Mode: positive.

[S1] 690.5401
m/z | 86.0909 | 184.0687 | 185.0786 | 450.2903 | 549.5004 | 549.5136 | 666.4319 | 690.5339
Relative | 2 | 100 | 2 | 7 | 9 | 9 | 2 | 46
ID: Ion formula C38H77NO7P+; adduct and structure open. This scan alone may not settle the call. Much of the strong signal is not assigned to this ion. It comes off at 2.4 min.

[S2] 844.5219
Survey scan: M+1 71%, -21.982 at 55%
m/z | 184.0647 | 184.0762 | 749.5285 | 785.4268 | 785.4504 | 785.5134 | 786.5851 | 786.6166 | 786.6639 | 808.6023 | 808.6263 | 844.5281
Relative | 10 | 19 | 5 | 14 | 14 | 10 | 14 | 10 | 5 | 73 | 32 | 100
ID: Best ion formula, uncertain: C46H80KNO8P+. This ion alone may not settle the call. It comes off at 2.4 min.

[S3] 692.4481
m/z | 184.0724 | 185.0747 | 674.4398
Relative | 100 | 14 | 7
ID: Ion C35H67NO10P+, likely [M+H]+ of C35H66NO10P; structure open. The spectrum may be mixed. It comes off at 2.4 min.
Peaks: 674.4398 C35H65NO9P+ (loss of H2O); 184.0724 C5H15NO4P+

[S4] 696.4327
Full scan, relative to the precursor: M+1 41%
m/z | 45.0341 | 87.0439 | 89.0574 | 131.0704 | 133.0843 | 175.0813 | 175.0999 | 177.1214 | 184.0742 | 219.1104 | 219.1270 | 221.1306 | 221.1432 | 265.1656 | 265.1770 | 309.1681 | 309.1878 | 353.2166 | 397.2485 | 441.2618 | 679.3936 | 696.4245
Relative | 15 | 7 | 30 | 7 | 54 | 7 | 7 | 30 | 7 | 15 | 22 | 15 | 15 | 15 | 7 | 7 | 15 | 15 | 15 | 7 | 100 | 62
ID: By mass alone: 87.0439 C4H7O2+, 45.0341 C2H5O+. Formula: undetermined. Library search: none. It comes off at 2.4 min.

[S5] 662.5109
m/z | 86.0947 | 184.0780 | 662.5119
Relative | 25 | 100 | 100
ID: Best ion formula, uncertain: C36H73NO7P+. This scan alone may not settle the call. The spectrum may be mixed. It comes off at 2.5 min.

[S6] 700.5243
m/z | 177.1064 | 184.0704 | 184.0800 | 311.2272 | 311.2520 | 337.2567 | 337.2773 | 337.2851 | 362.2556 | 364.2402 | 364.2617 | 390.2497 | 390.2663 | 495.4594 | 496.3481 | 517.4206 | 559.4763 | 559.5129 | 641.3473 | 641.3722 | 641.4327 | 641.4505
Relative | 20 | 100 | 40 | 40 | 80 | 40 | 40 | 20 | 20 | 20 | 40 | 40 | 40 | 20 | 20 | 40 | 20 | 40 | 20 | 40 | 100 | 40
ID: Best ion formula, uncertain: C39H75NO7P+. This scan alone may not settle the call. It comes off at 2.5 min.

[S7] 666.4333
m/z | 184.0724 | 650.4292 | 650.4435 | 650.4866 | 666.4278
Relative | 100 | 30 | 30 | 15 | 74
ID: Best ion formula, uncertain: C33H65NO10P+. It comes off at 2.4 min.
Peaks: 666.4278 C33H65NO10P+ (precursor); 184.0724 C5H15NO4P+

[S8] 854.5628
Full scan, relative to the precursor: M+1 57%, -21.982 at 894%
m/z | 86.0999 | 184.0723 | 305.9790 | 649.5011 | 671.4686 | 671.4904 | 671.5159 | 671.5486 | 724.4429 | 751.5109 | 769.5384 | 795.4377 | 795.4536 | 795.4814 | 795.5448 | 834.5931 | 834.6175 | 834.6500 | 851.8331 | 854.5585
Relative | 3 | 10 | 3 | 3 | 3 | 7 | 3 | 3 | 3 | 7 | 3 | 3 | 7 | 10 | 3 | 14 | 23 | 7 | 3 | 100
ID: Ion formula C48H82NNaO8P+; adduct and structure open. This ion alone may not settle the call. It comes off at 2.3 min.

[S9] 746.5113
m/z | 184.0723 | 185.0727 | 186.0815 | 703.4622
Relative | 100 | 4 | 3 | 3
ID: Best ion formula, uncertain: C43H73NO7P+. This ion alone may not settle the call. The spectrum may be mixed. It comes off at 2.4 min.
Peaks: 184.0723 C5H15NO4P+

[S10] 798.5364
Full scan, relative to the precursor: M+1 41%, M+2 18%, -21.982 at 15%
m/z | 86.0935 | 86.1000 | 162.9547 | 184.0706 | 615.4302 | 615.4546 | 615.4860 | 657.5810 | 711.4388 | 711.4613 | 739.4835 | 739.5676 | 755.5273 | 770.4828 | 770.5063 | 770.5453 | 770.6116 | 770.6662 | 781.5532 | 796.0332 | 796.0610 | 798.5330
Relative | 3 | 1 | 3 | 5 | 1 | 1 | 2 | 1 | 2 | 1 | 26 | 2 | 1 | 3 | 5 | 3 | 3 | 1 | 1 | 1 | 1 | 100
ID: Tentatively the lipid PE O-40:7 (C45H78NO7P, [M+Na]+). This ion alone may not settle the call. It comes off at 2.4 min.
Peaks: 798.5330 C45H78NNaO7P+ (precursor); 770.5453 C44H78NNaO6P+ (loss of CO); 770.5063 C43H74NNaO7P+ (loss of C2H4); 755.5273 C44H77NaO6P+ (loss of HNCO); 711.4388 C40H65NaO7P+ (loss of C5H13N); 615.4302 C32H65NaO7P+

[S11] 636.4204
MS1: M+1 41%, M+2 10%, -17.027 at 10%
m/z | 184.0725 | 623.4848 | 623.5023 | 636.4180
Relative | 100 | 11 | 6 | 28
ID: Ion C32H63NO9P+, likely [M+H]+ of C32H62NO9P; structure open. Likely class: Glycerophospholipids. This scan alone may not settle the call. It comes off at 2.4 min.
Peaks: 636.4180 C32H63NO9P+ (precursor); 184.0725 C5H15NO4P+

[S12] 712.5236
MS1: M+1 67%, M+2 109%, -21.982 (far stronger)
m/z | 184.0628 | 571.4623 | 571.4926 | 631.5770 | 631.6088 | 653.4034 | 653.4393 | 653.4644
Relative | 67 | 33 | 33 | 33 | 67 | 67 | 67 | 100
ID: Best ion formula, uncertain: C40H75NO7P+. This ion alone may not settle the call. It comes off at 2.4 min.

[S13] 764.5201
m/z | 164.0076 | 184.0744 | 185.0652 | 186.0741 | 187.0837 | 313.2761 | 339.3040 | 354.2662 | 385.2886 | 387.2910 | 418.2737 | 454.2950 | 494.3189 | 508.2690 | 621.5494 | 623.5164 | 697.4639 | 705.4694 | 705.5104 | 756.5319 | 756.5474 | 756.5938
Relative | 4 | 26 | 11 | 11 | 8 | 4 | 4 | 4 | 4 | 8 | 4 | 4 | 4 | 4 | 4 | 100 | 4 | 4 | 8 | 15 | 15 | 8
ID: Tentatively the lipid PE 36:3 (C41H76NO8P, [M+Na]+). This ion alone may not settle the call. It comes off at 2.4 min.

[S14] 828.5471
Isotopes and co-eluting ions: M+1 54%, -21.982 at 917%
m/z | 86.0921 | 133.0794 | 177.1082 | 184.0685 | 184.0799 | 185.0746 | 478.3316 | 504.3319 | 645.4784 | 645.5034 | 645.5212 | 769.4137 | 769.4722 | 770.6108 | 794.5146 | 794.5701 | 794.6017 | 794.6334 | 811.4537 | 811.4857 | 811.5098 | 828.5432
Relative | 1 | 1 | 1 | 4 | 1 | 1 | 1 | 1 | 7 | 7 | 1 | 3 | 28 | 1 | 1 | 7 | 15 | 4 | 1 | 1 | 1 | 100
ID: Ion formula C46H80NNaO8P+; adduct and structure open. This ion alone may not settle the call. It comes off at 2.3 min.

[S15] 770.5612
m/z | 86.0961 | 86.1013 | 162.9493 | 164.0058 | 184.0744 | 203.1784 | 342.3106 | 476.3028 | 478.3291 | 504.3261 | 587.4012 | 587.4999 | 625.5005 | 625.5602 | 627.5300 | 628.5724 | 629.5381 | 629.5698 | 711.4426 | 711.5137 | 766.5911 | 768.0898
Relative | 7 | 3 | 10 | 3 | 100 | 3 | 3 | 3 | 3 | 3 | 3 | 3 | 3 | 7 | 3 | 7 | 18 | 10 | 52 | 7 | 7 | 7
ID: Mass differences fit C2H8NO4P to 629.5381. By mass alone: 86.0961 C5H12N+. Formula: undetermined. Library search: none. It comes off at 2.4 min.

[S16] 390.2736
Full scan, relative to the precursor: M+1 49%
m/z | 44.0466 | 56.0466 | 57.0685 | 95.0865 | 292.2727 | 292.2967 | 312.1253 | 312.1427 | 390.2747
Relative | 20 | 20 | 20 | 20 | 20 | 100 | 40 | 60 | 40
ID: Mass differences fit H3PO4 to 292.2967. By mass alone: 95.0865 C7H11+, 57.0685 C4H9+. Formula: undetermined. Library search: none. It comes off at 2.4 min.

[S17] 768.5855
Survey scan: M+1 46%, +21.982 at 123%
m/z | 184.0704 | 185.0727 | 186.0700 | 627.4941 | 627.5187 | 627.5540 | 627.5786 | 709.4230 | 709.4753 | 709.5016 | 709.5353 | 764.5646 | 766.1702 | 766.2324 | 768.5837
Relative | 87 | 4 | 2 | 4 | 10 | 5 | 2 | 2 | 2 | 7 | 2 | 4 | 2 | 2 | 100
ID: Ion formula C44H83NO7P+; adduct and structure open. This scan alone may not settle the call. It comes off at 2.3 min.

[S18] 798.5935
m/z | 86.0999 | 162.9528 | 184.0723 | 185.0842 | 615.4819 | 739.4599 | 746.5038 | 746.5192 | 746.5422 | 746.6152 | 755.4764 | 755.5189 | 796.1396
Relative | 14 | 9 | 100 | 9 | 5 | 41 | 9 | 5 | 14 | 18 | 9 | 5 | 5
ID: Best ion formula, uncertain: C45H85NO8P+. The spectrum may be mixed. It comes off at 2.4 min.
Peaks: 746.5422 C44H77NO6P+ (loss of CH8O2); 184.0723 C5H15NO4P+

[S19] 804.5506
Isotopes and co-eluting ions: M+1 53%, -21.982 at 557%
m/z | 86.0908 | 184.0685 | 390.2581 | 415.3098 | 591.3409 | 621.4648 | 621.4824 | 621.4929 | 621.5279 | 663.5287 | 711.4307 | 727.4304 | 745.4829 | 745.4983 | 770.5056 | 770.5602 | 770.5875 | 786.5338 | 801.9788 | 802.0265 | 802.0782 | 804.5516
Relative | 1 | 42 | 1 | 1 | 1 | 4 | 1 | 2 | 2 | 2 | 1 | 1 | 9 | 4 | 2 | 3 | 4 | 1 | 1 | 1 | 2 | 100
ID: Best ion formula, uncertain: C46H79NO8P+. It comes off at 2.4 min.

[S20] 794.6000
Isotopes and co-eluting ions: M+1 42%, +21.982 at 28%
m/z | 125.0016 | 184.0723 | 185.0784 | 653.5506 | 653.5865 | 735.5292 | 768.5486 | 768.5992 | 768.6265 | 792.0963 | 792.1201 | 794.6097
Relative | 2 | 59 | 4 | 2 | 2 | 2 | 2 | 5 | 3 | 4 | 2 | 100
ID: Ion C46H85NO7P+, likely [M+H]+ of C46H84NO7P; structure open. Likely class: Glycerophospholipids. It comes off at 2.3 min.
Peaks: 794.6097 C46H85NO7P+ (precursor); 184.0723 C5H15NO4P+

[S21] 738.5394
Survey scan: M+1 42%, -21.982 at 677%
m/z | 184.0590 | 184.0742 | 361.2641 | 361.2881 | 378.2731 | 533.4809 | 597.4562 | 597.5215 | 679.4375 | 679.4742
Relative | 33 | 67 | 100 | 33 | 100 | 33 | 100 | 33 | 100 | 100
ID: Best ion formula, uncertain: C42H77NO7P+. It comes off at 2.4 min.
Peaks: 679.4742 C39H68O7P+ (loss of C3H9N); 597.5215 C40H69O3+; 378.2731 C19H41NO4P+; 184.0590 C8H10NO4+

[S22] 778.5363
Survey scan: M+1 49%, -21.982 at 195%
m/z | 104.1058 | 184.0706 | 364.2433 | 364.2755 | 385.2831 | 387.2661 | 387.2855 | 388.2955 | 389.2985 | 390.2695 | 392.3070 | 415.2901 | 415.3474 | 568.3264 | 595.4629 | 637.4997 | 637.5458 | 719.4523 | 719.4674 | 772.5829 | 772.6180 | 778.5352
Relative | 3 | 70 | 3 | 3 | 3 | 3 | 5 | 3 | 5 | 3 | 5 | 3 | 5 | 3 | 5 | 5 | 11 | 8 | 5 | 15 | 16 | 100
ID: Best ion formula, uncertain: C44H77NO8P+. It comes off at 2.4 min.

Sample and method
Organism or sample type: Homo sapiens
Acquired on: ABI Sciex 6600 TripleTOF
Material: Cultured cells
Genotype: circLARP2 knockout
Strain: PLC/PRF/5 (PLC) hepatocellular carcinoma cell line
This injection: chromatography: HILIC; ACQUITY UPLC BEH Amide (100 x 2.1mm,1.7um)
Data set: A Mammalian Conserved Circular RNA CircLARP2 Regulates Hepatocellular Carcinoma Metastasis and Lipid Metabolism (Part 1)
